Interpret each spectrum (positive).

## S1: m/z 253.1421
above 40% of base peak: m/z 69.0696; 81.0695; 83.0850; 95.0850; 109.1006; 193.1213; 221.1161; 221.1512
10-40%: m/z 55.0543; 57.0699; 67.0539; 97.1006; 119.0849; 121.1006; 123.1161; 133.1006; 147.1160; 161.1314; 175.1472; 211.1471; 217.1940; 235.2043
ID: Best ion formula, uncertain: C14H21O4+. May be an in-source fragment. Confidence 0.68. It comes off at 610 s.
Annotated peaks: 55.0543: C4H7+; 57.0699: C4H9+; 67.0539: C5H7+; 69.0696: C5H9+; 81.0695: C6H9+; 83.0850: C6H11+; 95.0850: C7H11+; 97.1006: C7H13+; 109.1006: C8H13+; 119.0849: C9H11+; 121.1006: C9H13+; 123.1161: C9H15+; 133.1006: C10H13+; 147.1160: C11H15+; 161.1314: C12H17+; 175.1472: C13H19+; 193.1213: C12H17O2+; 221.1161: C13H17O3+

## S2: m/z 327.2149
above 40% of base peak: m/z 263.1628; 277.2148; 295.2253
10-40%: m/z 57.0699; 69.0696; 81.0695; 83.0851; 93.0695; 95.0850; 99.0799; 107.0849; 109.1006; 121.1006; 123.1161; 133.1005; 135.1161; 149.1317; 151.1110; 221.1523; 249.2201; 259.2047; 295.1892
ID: Ion formula C18H31O5+; adduct and structure open. Confidence 0.91. It comes off at 614 s.
Annotated peaks: 57.0699: C4H9+; 69.0696: C5H9+; 81.0695: C6H9+; 83.0851: C6H11+; 93.0695: C7H9+; 95.0850: C7H11+; 99.0799: C6H11O+; 107.0849: C8H11+; 109.1006: C8H13+; 121.1006: C9H13+; 123.1161: C9H15+; 133.1005: C10H13+; 135.1161: C10H15+; 149.1317: C11H17+; 151.1110: C10H15O+; 221.1523: C14H21O2+; 249.2201: C17H29O+; 263.1628: C16H23O3+; 295.1892: C17H27O4+

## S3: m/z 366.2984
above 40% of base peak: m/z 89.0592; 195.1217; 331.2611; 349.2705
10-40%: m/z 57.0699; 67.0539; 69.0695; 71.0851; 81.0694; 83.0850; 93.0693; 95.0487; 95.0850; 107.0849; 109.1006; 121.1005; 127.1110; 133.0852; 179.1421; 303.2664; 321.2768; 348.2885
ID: Ion formula C22H40NO3+; adduct and structure open. Confidence 1.00. It comes off at 615 s.
Annotated peaks: 57.0699: C4H9+; 67.0539: C5H7+; 69.0695: C5H9+; 71.0851: C5H11+; 81.0694: C6H9+; 83.0850: C6H11+; 93.0693: C7H9+; 95.0487: C6H7O+; 95.0850: C7H11+; 107.0849: C8H11+; 109.1006: C8H13+; 121.1005: C9H13+; 127.1110: C8H15O+; 179.1421: C12H19O+; 303.2664: C21H35O+; 321.2768: C21H37O2+; 331.2611: C22H35O2+; 348.2885: C22H38NO2+

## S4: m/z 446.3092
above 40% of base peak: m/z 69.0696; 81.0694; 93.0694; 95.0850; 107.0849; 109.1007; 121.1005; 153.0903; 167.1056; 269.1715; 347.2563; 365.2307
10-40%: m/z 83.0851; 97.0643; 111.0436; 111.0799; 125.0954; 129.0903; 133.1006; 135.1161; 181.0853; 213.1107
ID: Ion C23H44NO7+, likely [M+NH4]+ of C23H40O7; structure open. Confidence 0.86. It comes off at 615 s.
Annotated peaks: 69.0696: C5H9+; 81.0694: C6H9+; 83.0851: C6H11+; 93.0694: C7H9+; 95.0850: C7H11+; 97.0643: C6H9O+; 107.0849: C8H11+; 109.1007: C8H13+; 111.0436: C6H7O2+; 111.0799: C7H11O+; 121.1005: C9H13+; 125.0954: C8H13O+; 129.0903: C7H13O2+; 133.1006: C10H13+; 135.1161: C10H15+; 153.0903: C9H13O2+; 167.1056: C10H15O2+; 181.0853: C10H13O3+; 213.1107: C11H17O4+; 347.2563: C22H35O3+; 365.2307: C21H33O5+

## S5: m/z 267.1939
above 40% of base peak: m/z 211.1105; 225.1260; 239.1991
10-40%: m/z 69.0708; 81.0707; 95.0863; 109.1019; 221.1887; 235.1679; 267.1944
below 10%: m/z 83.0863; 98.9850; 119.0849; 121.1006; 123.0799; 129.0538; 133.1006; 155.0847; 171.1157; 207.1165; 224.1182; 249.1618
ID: Ion formula C16H27O3+; adduct and structure open. This scan alone may not settle the call. It comes off at 616 s.

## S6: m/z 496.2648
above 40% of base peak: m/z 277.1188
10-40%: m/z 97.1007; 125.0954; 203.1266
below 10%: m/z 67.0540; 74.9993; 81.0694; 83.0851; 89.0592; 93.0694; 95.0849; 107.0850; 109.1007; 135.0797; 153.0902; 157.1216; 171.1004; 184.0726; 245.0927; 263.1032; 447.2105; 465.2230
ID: Ion C23H43ClNO8+, likely [M+NH4]+ of C23H39ClO8; structure open. Likely class: Carboxylic acids and derivatives. Confidence 0.78. It comes off at 620 s.
Annotated peaks: 83.0851: C6H11+; 97.1007: C7H13+; 107.0850: C8H11+; 125.0954: C8H13O+; 135.0797: C9H11O+; 153.0902: C9H13O2+; 184.0726: C6H15ClNO3+; 203.1266: C10H19O4+; 245.0927: C12H18ClO3+; 277.1188: C13H22ClO4+

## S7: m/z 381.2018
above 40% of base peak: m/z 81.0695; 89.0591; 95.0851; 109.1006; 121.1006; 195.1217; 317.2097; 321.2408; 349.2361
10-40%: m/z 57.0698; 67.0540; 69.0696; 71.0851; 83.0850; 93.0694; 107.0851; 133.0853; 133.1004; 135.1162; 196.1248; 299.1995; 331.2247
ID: Best ion formula, uncertain: C19H34KO5+. Another ion of the same compound would help confirm this. Confidence 0.57. It comes off at 622 s.
Annotated peaks: 57.0698: C4H9+; 67.0540: C5H7+; 69.0696: C5H9+; 71.0851: C5H11+; 81.0695: C6H9+; 83.0850: C6H11+; 93.0694: C7H9+; 95.0851: C7H11+; 107.0851: C8H11+; 109.1006: C8H13+; 121.1006: C9H13+; 133.1004: C10H13+; 135.1162: C10H15+; 195.1217: C8H19O5+

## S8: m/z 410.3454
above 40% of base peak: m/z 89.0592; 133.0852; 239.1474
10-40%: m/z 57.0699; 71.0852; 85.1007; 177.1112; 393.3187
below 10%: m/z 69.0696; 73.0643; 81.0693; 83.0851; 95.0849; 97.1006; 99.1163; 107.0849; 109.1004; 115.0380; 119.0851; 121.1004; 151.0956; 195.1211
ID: Tentatively 2-[2-[2-[2-(2-undecoxyethoxy)ethoxy]ethoxy]ethoxy]ethanol, CCCCCCCCCCCOCCOCCOCCOCCOCCO or a related isomer (C21H44O6, [M+NH4]+). Likely class: Organooxygen compounds. Confidence 0.63. It comes off at 622 s.
Annotated peaks: 57.0699: C4H9+; 69.0696: C5H9+; 71.0852: C5H11+; 73.0643: C4H9O+; 81.0693: C6H9+; 83.0851: C6H11+; 85.1007: C6H13+; 95.0849: C7H11+; 97.1006: C7H13+; 99.1163: C7H15+; 107.0849: C8H11+; 109.1004: C8H13+; 115.0380: C5H7O3+; 119.0851: C9H11+; 121.1004: C9H13+; 151.0956: C6H15O4+; 195.1211: C8H19O5+; 239.1474: C10H23O6+; 393.3187: C21H45O6+
Candidates for C21H44O6 [M+NH4]+, with the chance of each: 2-[2-[2-[2-(2-undecoxyethoxy)ethoxy]ethoxy]ethoxy]ethanol, CCCCCCCCCCCOCCOCCOCCOCCOCCO (0.63); CC(C)CCCCCCCCOCCOCCOCCOCCOCCO (0.05); none of these (0.32)

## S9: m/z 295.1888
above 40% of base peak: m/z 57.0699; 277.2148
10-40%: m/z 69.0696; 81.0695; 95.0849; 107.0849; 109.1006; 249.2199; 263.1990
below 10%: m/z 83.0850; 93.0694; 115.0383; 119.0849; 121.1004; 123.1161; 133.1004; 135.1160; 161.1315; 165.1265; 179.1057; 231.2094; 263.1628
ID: Ion formula C17H27O4+; adduct and structure open. It comes off at 626 s.

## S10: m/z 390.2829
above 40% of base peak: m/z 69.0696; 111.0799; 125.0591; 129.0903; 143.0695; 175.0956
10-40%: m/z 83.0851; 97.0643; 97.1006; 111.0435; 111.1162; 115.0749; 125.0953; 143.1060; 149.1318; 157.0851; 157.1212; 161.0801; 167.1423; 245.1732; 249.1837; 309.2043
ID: Ion C20H40NO6+, likely [M+NH4]+ of C20H36O6; structure open. Confidence 0.89. It comes off at 627 s.
Annotated peaks: 69.0696: C5H9+; 83.0851: C6H11+; 97.0643: C6H9O+; 97.1006: C7H13+; 111.0435: C6H7O2+; 111.0799: C7H11O+; 111.1162: C8H15+; 115.0749: C6H11O2+; 125.0591: C7H9O2+; 125.0953: C8H13O+; 129.0903: C7H13O2+; 143.0695: C7H11O3+; 143.1060: C8H15O2+; 149.1318: C11H17+; 157.0851: C8H13O3+; 157.1212: C9H17O2+; 161.0801: C7H13O4+; 167.1423: C11H19O+; 175.0956: C8H15O4+; 245.1732: C13H25O4+; 309.2043: C18H29O4+

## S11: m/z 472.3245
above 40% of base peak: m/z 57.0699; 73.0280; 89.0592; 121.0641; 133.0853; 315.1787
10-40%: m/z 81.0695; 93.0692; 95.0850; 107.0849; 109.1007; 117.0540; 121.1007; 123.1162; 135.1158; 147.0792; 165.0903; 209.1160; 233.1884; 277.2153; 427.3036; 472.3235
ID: Ion C25H46NO7+, likely [M+NH4]+ of C25H42O7; structure open. Confidence 0.90. It comes off at 628 s.
Annotated peaks: 57.0699: C4H9+; 73.0280: C3H5O2+; 81.0695: C6H9+; 93.0692: C7H9+; 95.0850: C7H11+; 107.0849: C8H11+; 109.1007: C8H13+; 117.0540: C5H9O3+; 121.0641: C8H9O+; 121.1007: C9H13+; 123.1162: C9H15+; 135.1158: C10H15+; 147.0792: C10H11O+; 165.0903: C10H13O2+; 209.1160: C12H17O3+; 233.1884: C16H25O+; 277.2153: C18H29O2+; 315.1787: C16H27O6+; 427.3036: C24H43O6+; 472.3235: C25H46NO7+ (precursor)

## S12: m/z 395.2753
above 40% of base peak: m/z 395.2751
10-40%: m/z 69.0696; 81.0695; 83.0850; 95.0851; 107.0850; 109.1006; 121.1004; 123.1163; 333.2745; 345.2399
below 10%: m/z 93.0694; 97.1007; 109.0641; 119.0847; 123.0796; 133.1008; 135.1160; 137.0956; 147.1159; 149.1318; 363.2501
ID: Best ion formula, uncertain: C21H40NaO5+. Another ion of the same compound would help confirm this. Confidence 0.79. It comes off at 629 s.
Annotated peaks: 69.0696: C5H9+; 81.0695: C6H9+; 83.0850: C6H11+; 93.0694: C7H9+; 95.0851: C7H11+; 97.1007: C7H13+; 107.0850: C8H11+; 109.0641: C7H9O+; 109.1006: C8H13+; 119.0847: C9H11+; 121.1004: C9H13+; 123.0796: C8H11O+; 123.1163: C9H15+; 133.1008: C10H13+; 135.1160: C10H15+; 137.0956: C9H13O+; 147.1159: C11H15+; 149.1318: C11H17+; 333.2745: C20H38NaO2+; 395.2751: C21H40NaO5+ (precursor)

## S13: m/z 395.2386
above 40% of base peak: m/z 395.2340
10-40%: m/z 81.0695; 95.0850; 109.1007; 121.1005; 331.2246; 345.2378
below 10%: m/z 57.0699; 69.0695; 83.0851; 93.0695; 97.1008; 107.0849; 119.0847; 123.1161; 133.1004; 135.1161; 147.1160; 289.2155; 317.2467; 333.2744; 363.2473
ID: Fragments with one fitting formula: 147.1160 C11H15+, 135.1161 C10H15+, 133.1004 C10H13+, 123.1161 C9H15+, 121.1005 C9H13+, 119.0847 C9H11+, 109.1007 C8H13+, 107.0849 C8H11+, 97.1008 C7H13+, 95.0850 C7H11+, 93.0695 C7H9+, 83.0851 C6H11+, 81.0695 C6H9+, 69.0695 C5H9+, 57.0699 C4H9+. Formula: undetermined. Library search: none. It comes off at 632 s.

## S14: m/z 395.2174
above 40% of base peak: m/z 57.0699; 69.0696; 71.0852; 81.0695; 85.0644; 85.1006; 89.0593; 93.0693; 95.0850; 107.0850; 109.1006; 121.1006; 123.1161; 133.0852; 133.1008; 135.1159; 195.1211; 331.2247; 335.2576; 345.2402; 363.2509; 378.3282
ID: Ion C20H36KO5+, likely [M+K]+ of C20H36O5; structure open. Another ion of the same compound would help confirm this. Confidence 0.81. It comes off at 637 s.
Annotated peaks: 57.0699: C4H9+; 69.0696: C5H9+; 71.0852: C5H11+; 81.0695: C6H9+; 85.0644: C5H9O+; 85.1006: C6H13+; 93.0693: C7H9+; 95.0850: C7H11+; 107.0850: C8H11+; 109.1006: C8H13+; 121.1006: C9H13+; 123.1161: C9H15+; 133.1008: C10H13+; 135.1159: C10H15+; 195.1211: C8H19O5+

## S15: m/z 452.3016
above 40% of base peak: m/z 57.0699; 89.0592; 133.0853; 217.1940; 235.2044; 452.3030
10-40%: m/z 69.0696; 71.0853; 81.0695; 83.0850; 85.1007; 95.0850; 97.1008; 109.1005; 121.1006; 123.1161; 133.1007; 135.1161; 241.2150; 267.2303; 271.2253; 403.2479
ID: Ion C22H46NO6S+, likely [M+NH4]+ of C22H42O6S; structure open. Confidence 0.82. It comes off at 639 s.
Annotated peaks: 57.0699: C4H9+; 69.0696: C5H9+; 71.0853: C5H11+; 81.0695: C6H9+; 83.0850: C6H11+; 85.1007: C6H13+; 95.0850: C7H11+; 97.1008: C7H13+; 109.1005: C8H13+; 121.1006: C9H13+; 123.1161: C9H15+; 133.1007: C10H13+; 135.1161: C10H15+; 217.1940: C16H25+; 235.2044: C16H27O+; 241.2150: C15H29O2+; 267.2303: C17H31O2+; 271.2253: C16H31O3+; 403.2479: C21H39O5S+; 452.3030: C22H46NO6S+ (precursor)

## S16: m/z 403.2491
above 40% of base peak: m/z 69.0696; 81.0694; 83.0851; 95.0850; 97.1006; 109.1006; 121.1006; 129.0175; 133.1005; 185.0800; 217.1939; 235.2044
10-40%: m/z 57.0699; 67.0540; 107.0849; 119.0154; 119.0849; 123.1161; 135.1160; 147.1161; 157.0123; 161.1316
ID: Fragments with one fitting formula: 161.1316 C12H17+, 157.0123 C6H5O5+, 147.1161 C11H15+, 135.1160 C10H15+, 133.1005 C10H13+, 129.0175 C5H5O4+, 123.1161 C9H15+, 121.1006 C9H13+, 119.0849 C9H11+, 109.1006 C8H13+, 107.0849 C8H11+, 97.1006 C7H13+, 95.0850 C7H11+, 83.0851 C6H11+, 81.0694 C6H9+, 69.0696 C5H9+, 67.0540 C5H7+, 57.0699 C4H9+. Tentative formulas, best first: C21H39O5S+ 0.46. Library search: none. It comes off at 639 s.

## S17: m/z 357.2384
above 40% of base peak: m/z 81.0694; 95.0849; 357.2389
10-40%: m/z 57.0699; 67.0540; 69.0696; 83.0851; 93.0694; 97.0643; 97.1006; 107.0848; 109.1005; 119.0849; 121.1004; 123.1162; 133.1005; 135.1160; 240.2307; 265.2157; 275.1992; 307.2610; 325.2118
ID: Ion C21H34NaO3+, likely [M+Na]+ of C21H34O3; structure open. Confidence 0.76. It comes off at 642 s.
Annotated peaks: 57.0699: C4H9+; 67.0540: C5H7+; 69.0696: C5H9+; 81.0694: C6H9+; 83.0851: C6H11+; 93.0694: C7H9+; 95.0849: C7H11+; 97.0643: C6H9O+; 97.1006: C7H13+; 107.0848: C8H11+; 109.1005: C8H13+; 119.0849: C9H11+; 121.1004: C9H13+; 123.1162: C9H15+; 133.1005: C10H13+; 135.1160: C10H15+; 275.1992: C18H27O2+; 325.2118: C20H30NaO2+; 357.2389: C21H34NaO3+ (precursor)

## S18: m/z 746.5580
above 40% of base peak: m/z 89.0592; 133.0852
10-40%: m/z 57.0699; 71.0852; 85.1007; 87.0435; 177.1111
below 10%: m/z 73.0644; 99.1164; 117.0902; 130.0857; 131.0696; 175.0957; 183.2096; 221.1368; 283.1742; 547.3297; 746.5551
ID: Best ion formula, uncertain: C37H80NO13+. Likely class: Organooxygen compounds. Confidence 0.66. It comes off at 646 s.
Annotated peaks: 57.0699: C4H9+; 71.0852: C5H11+; 73.0644: C4H9O+; 85.1007: C6H13+; 87.0435: C4H7O2+; 89.0592: C4H9O2+; 117.0902: C6H13O2+; 131.0696: C6H11O3+; 133.0852: C6H13O3+; 177.1111: C8H17O4+; 221.1368: C10H21O5+; 547.3297: C24H51O13+; 746.5551: C37H80NO13+ (precursor)
Candidates for C37H76O13 [M+NH4]+, with the chance of each: CCCCCCCCCCCCCOCCOCCOCCOCCOCCOCCOCCOCCOCCOCCOCCOCCO (0.16); CCCCCCCCCCCC(C)OCCOCCOCCOCCOCCOCCOCCOCCOCCOCCOCCOCCO (in silico) (0.06); none of these (0.78)

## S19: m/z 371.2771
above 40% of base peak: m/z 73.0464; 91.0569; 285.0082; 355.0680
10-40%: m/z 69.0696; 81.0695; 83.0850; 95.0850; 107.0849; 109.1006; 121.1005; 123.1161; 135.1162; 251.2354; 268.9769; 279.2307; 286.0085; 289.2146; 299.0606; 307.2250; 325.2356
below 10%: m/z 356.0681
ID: Best ion formula, uncertain: C21H39O5+. This scan alone may not settle the call. Some main peaks are unassigned, so the spectrum may be mixed. It comes off at 647 s.

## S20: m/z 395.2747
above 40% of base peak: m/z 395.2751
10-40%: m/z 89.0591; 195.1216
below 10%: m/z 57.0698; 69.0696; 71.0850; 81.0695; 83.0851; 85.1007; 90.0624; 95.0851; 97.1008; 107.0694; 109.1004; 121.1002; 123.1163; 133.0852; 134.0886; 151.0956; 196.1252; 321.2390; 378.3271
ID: A weak lead: MG 18:1;O, C21H40O5, [M+Na]+. Confidence 0.54. It comes off at 650 s.
Annotated peaks: 57.0698: C4H9+; 69.0696: C5H9+; 71.0850: C5H11+; 81.0695: C6H9+; 83.0851: C6H11+; 85.1007: C6H13+; 95.0851: C7H11+; 97.1008: C7H13+; 107.0694: C4H11O3+; 109.1004: C8H13+; 121.1002: C9H13+; 123.1163: C9H15+; 151.0956: C6H15O4+; 195.1216: C8H19O5+; 321.2390: C18H34NaO3+; 395.2751: C21H40NaO5+ (precursor)

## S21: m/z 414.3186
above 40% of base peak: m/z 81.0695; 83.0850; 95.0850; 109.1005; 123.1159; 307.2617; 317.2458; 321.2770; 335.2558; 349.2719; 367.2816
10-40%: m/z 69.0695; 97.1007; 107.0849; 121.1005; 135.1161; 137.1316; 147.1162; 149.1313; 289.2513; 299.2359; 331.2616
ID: Best ion formula, uncertain: C23H44NO5+. Confidence 0.82. It comes off at 652 s.
Annotated peaks: 69.0695: C5H9+; 81.0695: C6H9+; 83.0850: C6H11+; 95.0850: C7H11+; 97.1007: C7H13+; 107.0849: C8H11+; 109.1005: C8H13+; 121.1005: C9H13+; 123.1159: C9H15+; 135.1161: C10H15+; 137.1316: C10H17+; 147.1162: C11H15+; 149.1313: C11H17+; 289.2513: C20H33O+; 299.2359: C21H31O+; 307.2617: C20H35O2+; 317.2458: C21H33O2+; 321.2770: C21H37O2+; 331.2616: C22H35O2+; 335.2558: C21H35O3+; 349.2719: C22H37O3+; 367.2816: C22H39O4+

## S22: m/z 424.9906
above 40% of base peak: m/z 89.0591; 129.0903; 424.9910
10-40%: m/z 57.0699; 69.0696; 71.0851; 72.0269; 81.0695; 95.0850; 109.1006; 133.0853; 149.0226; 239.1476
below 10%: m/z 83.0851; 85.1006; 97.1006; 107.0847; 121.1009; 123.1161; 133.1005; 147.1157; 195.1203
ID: Fragments with one fitting formula: 147.1157 C11H15+, 133.1005 C10H13+, 133.0853 C6H13O3+, 129.0903 C7H13O2+, 123.1161 C9H15+, 121.1009 C9H13+, 109.1006 C8H13+, 107.0847 C8H11+, 97.1006 C7H13+, 95.0850 C7H11+, 89.0591 C4H9O2+, 85.1006 C6H13+, 83.0851 C6H11+, 81.0695 C6H9+, 71.0851 C5H11+, 69.0696 C5H9+, 57.0699 C4H9+. Often a marker: 133.0853 (polyethylene glycol unit), 89.0591 (polyethylene glycol unit); isomers are possible. Formula: undetermined. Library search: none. It comes off at 654 s.

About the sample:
Listed for the study as a whole: environmental samples, Synechococcus
Mass spectrometer: Q Exactive Plus
Preparation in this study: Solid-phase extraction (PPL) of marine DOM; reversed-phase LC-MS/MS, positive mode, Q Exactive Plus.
Material: marine dissolved organic matter mixed with algal extract
Method: positive mode MS2, Q Exactive Plus
Study: DOM Inter-Laboratory-LCMS-2021-Lab030
Tags: DOM, Interlab study
MassIVE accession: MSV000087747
